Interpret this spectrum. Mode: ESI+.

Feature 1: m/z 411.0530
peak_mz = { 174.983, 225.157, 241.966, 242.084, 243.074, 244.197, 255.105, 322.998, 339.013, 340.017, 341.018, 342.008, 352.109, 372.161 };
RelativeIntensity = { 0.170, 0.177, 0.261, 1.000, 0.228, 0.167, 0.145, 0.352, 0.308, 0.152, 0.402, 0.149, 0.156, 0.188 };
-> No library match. Tentative formulas, best first: C11H16N4O11P+ (score 0.10, explains 74%). Eluted at 383 s.

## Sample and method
Acquired on: maXis
Run type: standard
Method: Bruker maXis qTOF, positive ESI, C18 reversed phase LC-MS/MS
Material: natural product library compound MLS001141300
Project: NIH Natural Products Library
Accession: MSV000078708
